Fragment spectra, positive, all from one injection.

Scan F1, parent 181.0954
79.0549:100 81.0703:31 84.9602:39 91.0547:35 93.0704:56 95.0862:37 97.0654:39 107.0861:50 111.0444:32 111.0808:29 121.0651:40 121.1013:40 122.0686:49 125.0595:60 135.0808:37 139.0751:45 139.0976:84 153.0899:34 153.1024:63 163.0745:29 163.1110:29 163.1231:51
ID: Tentative composition C7H14N2NaO2+. Another ion of the same compound would help confirm this. RT = 4.9 min

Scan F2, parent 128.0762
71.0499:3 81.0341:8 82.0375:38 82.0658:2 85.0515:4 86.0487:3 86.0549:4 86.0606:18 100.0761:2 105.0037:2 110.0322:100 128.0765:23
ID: No confident match or formula. RT = 4.9 min

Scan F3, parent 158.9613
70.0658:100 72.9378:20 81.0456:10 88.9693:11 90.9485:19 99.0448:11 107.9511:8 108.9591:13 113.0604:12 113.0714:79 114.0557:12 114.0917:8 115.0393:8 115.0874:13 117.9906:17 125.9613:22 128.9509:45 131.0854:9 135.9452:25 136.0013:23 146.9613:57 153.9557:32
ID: Probably not a sample metabolite as such: iron adduct ion, FeC3H5NO3+. Estimated probability 0.96. RT = 5.2 min

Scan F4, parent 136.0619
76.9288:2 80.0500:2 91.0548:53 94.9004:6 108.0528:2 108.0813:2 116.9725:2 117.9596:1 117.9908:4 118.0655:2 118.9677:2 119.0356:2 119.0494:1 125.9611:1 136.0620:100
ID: Ion formula C5H6N5+; adduct and structure open. RT = 5.1 min

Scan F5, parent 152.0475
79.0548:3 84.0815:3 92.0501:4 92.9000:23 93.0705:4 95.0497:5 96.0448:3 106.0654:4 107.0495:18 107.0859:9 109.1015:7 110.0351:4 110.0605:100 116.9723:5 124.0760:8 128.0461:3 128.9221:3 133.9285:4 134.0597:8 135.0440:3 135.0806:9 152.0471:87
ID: Low-mass fragments fit 107.0495 C7H7O+, 95.0497 C6H7O+. RT = 5.0 min

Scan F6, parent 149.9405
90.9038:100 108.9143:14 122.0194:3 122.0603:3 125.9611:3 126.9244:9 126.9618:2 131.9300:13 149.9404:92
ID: Reads as inorganic or metal-containing ion. Estimated probability 0.80. RT = 5.1 min

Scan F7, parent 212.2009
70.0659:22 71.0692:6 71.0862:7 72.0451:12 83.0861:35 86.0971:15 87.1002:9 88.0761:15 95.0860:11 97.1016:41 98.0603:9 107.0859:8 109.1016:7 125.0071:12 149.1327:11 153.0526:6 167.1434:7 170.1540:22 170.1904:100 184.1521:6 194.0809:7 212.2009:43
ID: Likely formula C13H25NO ([M+H]+, ion C13H26NO+). Estimated probability 0.80. RT = 5.1 min.
Possible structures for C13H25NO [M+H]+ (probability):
N-undec-10-enylacetamide, C=CCCCCCCCCCNC(C)=O 13%
none of these 87%
Assigned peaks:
212.2009 precursor
170.1904 C11H24N+
170.1540 C10H20NO+
167.1434 C11H19O+
149.1327 C11H17+
109.1016 C8H13+
107.0859 C8H11+
98.0603 C5H8NO+
97.1016 C7H13+
95.0860 C7H11+
88.0761 C4H10NO+
86.0971 C5H12N+
83.0861 C6H11+
72.0451 C3H6NO+
71.0862 C5H11+
70.0659 C4H8N+

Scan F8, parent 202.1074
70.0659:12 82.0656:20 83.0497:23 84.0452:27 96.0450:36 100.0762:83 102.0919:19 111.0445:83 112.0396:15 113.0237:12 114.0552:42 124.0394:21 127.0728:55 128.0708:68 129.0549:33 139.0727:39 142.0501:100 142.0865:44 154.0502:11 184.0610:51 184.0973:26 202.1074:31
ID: Likely formula C9H15NO4 ([M+H]+, ion C9H16NO4+). Estimated probability 0.78. RT = 5.0 min.
Assigned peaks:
202.1074 precursor
184.0973 C9H14NO3+
154.0502 C7H8NO3+
142.0865 C7H12NO2+
142.0501 C6H8NO3+
129.0549 C6H9O3+
128.0708 C6H10NO2+
124.0394 C6H6NO2+
114.0552 C5H8NO2+
113.0237 C5H5O3+
112.0396 C5H6NO2+
111.0445 C6H7O2+
102.0919 C5H12NO+
100.0762 C5H10NO+
96.0450 C5H6NO+
84.0452 C4H6NO+
83.0497 C5H7O+
82.0656 C5H8N+
70.0659 C4H8N+

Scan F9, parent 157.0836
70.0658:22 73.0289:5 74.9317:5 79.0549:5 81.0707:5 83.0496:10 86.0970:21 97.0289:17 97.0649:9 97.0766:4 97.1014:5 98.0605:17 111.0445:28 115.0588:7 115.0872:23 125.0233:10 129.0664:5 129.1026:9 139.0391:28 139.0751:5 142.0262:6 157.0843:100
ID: Low-mass fragments fit 129.0664 C5H9N2O2+, 115.0872 C5H11N2O+, 111.0445 C6H7O2+, 98.0605 C5H8NO+, 97.0766 C5H9N2+, 97.0289 C5H5O2+, 83.0496 C5H7O+. RT = 5.0 min

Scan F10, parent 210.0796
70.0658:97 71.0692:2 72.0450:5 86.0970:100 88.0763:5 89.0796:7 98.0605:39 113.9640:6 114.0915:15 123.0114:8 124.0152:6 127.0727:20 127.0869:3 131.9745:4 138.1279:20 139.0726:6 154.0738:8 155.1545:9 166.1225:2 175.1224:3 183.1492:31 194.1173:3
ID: Tentative composition C7H16NO4S+. Estimated probability 0.53. RT = 5.1 min.
Possible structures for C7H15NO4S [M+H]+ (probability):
3[N-Morpholino]propane sulfonic acid, O=S(=O)(O)CCCN1CCOCC1 18%
none of these 82%
Assigned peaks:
123.0114 C3H7O3S+
114.0915 C6H12NO+
98.0605 C5H8NO+
88.0763 C4H10NO+
86.0970 C5H12N+
72.0450 C3H6NO+
70.0658 C4H8N+

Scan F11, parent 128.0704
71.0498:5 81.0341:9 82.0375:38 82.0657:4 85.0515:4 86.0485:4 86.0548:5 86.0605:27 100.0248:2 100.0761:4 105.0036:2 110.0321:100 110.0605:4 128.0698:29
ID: Tentative composition C6H10NO2+. May be an in-source fragment. Much of the strong signal is not assigned to this ion. RT = 5.0 min

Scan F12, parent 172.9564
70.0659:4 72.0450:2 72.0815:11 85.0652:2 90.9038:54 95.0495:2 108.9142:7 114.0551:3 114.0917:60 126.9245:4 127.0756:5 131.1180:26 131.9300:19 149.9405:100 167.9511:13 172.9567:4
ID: Probably not a sample metabolite as such: iron adduct ion, FeC4H6N2Cl+. Estimated probability 0.80. RT = 5.2 min

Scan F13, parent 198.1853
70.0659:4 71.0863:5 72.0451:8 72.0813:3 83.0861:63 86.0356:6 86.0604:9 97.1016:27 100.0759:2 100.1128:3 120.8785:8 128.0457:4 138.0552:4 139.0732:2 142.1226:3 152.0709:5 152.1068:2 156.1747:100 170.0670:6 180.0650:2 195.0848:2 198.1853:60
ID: Likely formula C12H23NO ([M+H]+, ion C12H24NO+). Estimated probability 0.85. RT = 5.1 min.
Assigned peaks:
198.1853 precursor
156.1747 C10H22N+
97.1016 C7H13+
86.0604 C4H8NO+
83.0861 C6H11+
72.0451 C3H6NO+
71.0863 C5H11+

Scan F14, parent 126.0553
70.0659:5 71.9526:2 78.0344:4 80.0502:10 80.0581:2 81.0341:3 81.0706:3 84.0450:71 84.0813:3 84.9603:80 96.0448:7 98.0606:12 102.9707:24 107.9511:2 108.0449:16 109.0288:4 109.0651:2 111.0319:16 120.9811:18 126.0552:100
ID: Likely formula C6H7NO2 ([M+H]+, ion C6H8NO2+). Estimated probability 0.93. RT = 5.0 min.
Possible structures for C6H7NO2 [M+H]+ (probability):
1-(3-hydroxy-1H-pyrrol-2-yl)ethanone, CC(=O)c1[nH]ccc1O 4%
CC(=O)c1cc[nH]c1O (in silico) 4%
1-(5-hydroxy-1H-pyrrol-2-yl)ethanone, CC(=O)c1ccc(O)[nH]1 4%
none of these 88%
Assigned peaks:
126.0552 precursor
111.0319 C5H5NO2+•
109.0288 C6H5O2+
108.0449 C6H6NO+
98.0606 C5H8NO+
96.0448 C5H6NO+
84.0450 C4H6NO+
81.0341 C5H5O+
80.0502 C5H6N+
78.0344 C5H4N+
70.0659 C4H8N+

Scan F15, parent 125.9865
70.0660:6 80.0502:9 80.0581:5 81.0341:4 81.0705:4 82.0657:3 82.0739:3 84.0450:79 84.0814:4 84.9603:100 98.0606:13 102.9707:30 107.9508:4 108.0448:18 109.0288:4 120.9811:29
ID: Probably not a sample metabolite as such: calcium adduct ion, CaC3H4NO2+. Estimated probability 0.65. RT = 4.9 min

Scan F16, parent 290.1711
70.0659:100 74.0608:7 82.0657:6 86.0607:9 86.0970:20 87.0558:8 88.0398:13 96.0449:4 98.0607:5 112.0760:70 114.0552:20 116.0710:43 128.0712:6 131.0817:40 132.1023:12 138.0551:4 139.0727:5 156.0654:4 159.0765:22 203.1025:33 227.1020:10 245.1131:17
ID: Tentative composition C12H24N3O5+. Estimated probability 0.71. RT = 4.9 min.
Assigned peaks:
245.1131 C10H17N2O5+
203.1025 C8H15N2O4+
159.0765 C6H11N2O3+
156.0654 C7H10NO3+
132.1023 C6H14NO2+
131.0817 C5H11N2O2+
128.0712 C6H10NO2+
116.0710 C5H10NO2+
114.0552 C5H8NO2+
112.0760 C6H10NO+
98.0607 C5H8NO+
88.0398 C3H6NO2+
87.0558 C3H7N2O+
86.0970 C5H12N+
86.0607 C4H8NO+
82.0657 C5H8N+
74.0608 C3H8NO+
70.0659 C4H8N+

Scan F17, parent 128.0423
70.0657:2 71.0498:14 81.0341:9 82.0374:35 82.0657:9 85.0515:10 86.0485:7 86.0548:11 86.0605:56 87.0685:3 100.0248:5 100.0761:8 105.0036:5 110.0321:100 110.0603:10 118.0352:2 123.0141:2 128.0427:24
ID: Ion formula C6H7O3+; adduct and structure open. What was isolated is the M+1 isotope of that ion. RT = 5.1 min

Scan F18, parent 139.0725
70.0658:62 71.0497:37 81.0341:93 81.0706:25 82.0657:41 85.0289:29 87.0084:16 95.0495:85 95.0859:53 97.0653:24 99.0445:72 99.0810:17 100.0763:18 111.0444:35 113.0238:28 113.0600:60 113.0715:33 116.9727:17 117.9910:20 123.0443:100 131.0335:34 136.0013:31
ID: Low-mass fragments fit 99.0810 C6H11O+, 95.0495 C6H7O+, 71.0497 C4H7O+, 70.0658 C4H8N+. RT = 5.1 min

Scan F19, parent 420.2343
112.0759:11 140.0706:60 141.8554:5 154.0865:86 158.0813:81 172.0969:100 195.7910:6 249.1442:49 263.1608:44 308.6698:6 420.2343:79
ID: Formula candidates: C18H34N3O8+ (88% of fragment height). If C18H34N3O8+: fragment formulas: 263.1608 C11H23N2O5+, 249.1442 C10H21N2O5+, 172.0969 C8H14NO3+, 158.0813 C7H12NO3+, 154.0865 C8H12NO2+, 140.0706 C7H10NO2+, 112.0759 C6H10NO+. RT = 5.1 min

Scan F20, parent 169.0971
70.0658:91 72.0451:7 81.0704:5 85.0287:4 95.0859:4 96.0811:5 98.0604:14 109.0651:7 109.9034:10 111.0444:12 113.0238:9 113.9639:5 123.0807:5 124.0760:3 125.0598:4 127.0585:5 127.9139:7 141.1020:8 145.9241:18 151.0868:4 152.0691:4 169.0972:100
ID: [M+H]+ of C8H12N2O2; best candidate, uncertain: Cyclo(-Ala-Pro), CC1N=C(O)C2CCCN2C1=O. Class: Carboxylic acids and derivatives. Estimated probability 0.65. RT = 5.1 min.
Possible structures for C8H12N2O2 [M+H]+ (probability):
Cyclo(-Ala-Pro), CC1N=C(O)C2CCCN2C1=O 65%
none of these 35%
Assigned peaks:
169.0972 precursor
151.0868 C8H11N2O+
141.1020 C7H13N2O+
125.0598 C7H9O2+
111.0444 C6H7O2+
109.0651 C7H9O+
98.0604 C5H8NO+
96.0811 C6H10N+
85.0287 C4H5O2+
81.0704 C6H9+
72.0451 C3H6NO+
70.0658 C4H8N+

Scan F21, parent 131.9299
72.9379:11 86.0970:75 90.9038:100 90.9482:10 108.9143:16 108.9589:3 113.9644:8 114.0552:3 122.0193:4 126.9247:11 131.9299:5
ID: Reads as inorganic or metal-containing ion. Estimated probability 0.80. RT = 5.1 min

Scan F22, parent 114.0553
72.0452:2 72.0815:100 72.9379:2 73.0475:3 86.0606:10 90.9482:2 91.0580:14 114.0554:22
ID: Tentative composition C5H8NO2+. Much of the strong signal is not assigned to this ion. RT = 4.9 min

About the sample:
Organisms in the study include: Fungi, Bacteria, Eukaryota
Preparation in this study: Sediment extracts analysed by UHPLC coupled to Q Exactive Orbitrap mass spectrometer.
Study design: Ocean sediments from the Arctic and the Gulf of Maine were profiled by untargeted metabolomics. The runs are single environmental samples with no treatment groups.
Run details: method: UHPLC Q Exactive Orbitrap; material: ocean sediment
Dataset: Ocean Sediments
Tags: Ocean sediments, marine metabolites
MassIVE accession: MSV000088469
